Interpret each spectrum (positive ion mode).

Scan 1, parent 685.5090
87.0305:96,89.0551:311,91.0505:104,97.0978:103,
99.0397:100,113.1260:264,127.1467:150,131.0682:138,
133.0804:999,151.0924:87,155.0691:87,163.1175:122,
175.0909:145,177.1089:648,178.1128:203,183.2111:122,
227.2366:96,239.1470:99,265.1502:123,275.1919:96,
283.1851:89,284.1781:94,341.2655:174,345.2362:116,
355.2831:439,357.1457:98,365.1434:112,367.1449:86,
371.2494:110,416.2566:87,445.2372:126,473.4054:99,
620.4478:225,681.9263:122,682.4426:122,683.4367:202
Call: Ion formula probably C35H73O12+. Much of the strong signal is not assigned to this ion. tR 459 s.

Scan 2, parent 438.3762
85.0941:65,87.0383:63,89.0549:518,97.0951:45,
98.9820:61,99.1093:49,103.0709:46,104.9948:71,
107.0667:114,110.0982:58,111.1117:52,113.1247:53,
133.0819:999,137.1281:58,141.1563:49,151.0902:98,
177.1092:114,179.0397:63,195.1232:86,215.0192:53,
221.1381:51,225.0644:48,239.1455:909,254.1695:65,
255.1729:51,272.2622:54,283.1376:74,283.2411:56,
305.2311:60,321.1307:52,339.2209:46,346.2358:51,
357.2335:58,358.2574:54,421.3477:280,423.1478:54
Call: Ion formula probably C23H52NO6+. A better scan would help confirm this. Much of the strong signal is not assigned to this ion. tR 456 s.

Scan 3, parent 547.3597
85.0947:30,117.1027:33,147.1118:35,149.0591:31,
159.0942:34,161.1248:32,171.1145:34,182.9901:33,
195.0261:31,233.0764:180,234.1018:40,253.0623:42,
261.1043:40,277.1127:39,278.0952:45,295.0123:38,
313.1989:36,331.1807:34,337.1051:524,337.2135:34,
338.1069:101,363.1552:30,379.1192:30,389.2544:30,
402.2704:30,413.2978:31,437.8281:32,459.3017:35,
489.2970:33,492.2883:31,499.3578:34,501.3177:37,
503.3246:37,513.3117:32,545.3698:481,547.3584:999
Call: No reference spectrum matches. No formula scored well. Small ions: 147.1118 C6H15N2O2+, 117.1027 C5H13N2O+. tR 460 s.

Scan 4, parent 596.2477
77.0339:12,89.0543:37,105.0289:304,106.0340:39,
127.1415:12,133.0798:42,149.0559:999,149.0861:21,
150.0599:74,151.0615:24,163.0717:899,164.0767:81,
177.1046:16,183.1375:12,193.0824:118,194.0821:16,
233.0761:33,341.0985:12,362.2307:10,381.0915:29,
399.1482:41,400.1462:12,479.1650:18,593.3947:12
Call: Ion formula probably C32H38NO10+. This ion alone may not settle the call. Much of the strong signal is not assigned to this ion. tR 449 s.

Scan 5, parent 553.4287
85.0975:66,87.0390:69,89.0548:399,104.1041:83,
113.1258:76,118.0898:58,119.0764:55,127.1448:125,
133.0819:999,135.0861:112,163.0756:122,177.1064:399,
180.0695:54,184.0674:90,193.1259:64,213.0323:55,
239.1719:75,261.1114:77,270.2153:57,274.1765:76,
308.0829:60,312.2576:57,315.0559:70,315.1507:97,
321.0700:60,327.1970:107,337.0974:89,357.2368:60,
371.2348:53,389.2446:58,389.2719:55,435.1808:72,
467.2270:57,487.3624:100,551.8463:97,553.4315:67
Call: Ion formula probably C29H61O9+. Much of the strong signal is not assigned to this ion. tR 457 s.

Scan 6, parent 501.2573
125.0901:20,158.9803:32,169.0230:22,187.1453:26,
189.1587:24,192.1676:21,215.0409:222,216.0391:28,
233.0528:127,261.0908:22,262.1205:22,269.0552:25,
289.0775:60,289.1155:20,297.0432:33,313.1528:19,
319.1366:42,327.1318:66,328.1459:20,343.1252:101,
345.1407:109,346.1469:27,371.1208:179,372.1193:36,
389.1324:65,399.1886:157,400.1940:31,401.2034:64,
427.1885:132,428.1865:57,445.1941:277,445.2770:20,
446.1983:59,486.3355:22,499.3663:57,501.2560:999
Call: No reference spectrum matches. No formula scored well. Precursor loses C4H8 to 445.1941. Small ions: 169.0230 C6H5N2O4+. tR 460 s.

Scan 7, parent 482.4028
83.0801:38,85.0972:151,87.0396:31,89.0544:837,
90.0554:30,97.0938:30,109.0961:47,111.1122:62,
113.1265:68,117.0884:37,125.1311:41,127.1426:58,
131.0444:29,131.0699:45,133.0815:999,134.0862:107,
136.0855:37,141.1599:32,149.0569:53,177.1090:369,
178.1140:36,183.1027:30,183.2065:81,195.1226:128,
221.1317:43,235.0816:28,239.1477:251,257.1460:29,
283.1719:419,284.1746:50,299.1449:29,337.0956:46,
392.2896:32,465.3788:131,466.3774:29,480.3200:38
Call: Composition C25H56NO7+; not identified further. A better scan would help confirm this. Much of the strong signal is not assigned to this ion. tR 456 s.

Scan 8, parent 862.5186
180.9857:106,181.9955:16,198.9975:57,237.0499:146,
255.0589:28,293.1127:96 C12H22O6P+,294.1110:11,311.1253:94,
349.1732:100,350.1736:16,367.1844:148,389.1711:35,
423.2485:616 C20H40O7P+,424.2490:111,425.2559:12,426.2686:11,
445.2300:999,446.2292:20
Call: [2M+NH4]+ of C20H39O7P; best candidate, uncertain: dibutyl 2-dibutoxyphosphorylbutanedioate, CCCCOC(=O)CC(C(=O)OCCCC)P(=O)(OCCCC)OCCCC. This ion alone may not settle the call. (p = 0.54). tR 466 s.

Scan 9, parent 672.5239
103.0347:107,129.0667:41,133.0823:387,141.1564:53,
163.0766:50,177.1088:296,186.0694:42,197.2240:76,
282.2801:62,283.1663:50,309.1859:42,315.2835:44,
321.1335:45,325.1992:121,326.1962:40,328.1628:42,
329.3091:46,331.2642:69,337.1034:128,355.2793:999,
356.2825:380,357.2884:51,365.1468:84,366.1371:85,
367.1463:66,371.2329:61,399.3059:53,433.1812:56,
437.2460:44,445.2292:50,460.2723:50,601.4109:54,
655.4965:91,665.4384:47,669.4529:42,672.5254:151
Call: Ion formula probably C34H74NO11+. A better scan would help confirm this. Much of the strong signal is not assigned to this ion. tR 469 s.

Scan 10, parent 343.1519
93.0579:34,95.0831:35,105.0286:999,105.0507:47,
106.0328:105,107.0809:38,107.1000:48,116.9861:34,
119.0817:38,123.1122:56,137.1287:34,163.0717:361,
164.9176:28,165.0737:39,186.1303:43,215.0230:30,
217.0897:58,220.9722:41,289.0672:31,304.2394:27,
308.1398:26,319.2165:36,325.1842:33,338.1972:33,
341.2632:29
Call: Composition C20H23O5+; not identified further. Much of the strong signal is not assigned to this ion. tR 462 s.

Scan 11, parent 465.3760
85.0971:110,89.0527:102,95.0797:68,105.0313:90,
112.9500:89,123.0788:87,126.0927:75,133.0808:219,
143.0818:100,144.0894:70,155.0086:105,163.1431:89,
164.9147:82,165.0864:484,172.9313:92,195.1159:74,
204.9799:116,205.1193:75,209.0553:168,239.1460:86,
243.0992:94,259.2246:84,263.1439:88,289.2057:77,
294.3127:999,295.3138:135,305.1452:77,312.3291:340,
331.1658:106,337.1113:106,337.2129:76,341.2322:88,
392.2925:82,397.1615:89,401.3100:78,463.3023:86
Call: Ion formula probably C25H53O7+. A better scan would help confirm this. Much of the strong signal is not assigned to this ion. tR 456 s.

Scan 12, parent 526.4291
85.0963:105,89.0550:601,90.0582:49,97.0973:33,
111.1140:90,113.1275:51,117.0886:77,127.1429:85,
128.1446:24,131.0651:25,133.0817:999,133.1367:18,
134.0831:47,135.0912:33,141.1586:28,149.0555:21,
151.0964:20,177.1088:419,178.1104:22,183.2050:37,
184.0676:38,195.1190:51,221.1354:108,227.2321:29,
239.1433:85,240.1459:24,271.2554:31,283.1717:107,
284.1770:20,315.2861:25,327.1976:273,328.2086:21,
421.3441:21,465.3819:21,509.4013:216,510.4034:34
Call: Ion formula probably C27H60NO8+. A better scan would help confirm this. Much of the strong signal is not assigned to this ion. tR 453 s.

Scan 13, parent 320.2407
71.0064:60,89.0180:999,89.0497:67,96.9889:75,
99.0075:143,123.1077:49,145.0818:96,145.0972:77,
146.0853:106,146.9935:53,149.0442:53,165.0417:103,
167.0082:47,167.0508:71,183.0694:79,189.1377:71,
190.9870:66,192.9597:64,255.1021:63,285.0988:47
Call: Ion formula probably C16H34NO5+. A better scan would help confirm this. Much of the strong signal is not assigned to this ion. tR 466 s.

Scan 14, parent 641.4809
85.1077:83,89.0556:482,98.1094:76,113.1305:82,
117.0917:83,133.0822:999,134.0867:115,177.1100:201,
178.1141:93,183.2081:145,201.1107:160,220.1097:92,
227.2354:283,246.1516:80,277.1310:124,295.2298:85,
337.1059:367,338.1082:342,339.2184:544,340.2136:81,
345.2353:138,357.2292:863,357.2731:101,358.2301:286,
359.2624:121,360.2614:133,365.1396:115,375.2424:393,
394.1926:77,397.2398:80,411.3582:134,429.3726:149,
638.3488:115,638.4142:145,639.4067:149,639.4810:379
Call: Ion formula probably C33H69O11+. A better scan would help confirm this. Much of the strong signal is not assigned to this ion. tR 453 s.

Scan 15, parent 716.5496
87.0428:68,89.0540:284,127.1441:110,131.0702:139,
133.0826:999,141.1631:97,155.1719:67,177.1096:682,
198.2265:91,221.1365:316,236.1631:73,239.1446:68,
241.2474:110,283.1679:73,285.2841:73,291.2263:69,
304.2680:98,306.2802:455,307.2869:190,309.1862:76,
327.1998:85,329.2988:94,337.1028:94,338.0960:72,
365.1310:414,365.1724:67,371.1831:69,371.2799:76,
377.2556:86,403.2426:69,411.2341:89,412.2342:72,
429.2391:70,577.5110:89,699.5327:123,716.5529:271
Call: Ion formula probably C36H78NO12+. A better scan would help confirm this. Much of the strong signal is not assigned to this ion. tR 472 s.

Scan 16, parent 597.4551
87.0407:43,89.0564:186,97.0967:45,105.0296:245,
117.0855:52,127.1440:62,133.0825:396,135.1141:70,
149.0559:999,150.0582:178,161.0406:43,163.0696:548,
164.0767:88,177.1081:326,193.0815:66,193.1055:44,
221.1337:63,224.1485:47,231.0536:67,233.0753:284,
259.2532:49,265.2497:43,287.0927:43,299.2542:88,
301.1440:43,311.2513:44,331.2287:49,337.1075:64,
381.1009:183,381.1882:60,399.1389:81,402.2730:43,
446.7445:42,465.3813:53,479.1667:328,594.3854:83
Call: Ion formula probably C31H65O10+. A better scan would help confirm this. Much of the strong signal is not assigned to this ion. tR 455 s.

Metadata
Source: Homo sapiens
Acquired on: maXis
Study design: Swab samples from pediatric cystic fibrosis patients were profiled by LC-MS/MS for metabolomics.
Method: maXis LC-MS/MS
Clinical group: pediatric cystic fibrosis
Study: Pediatric CF samples
Tags: Cystic fibrosis, pediatric
Repository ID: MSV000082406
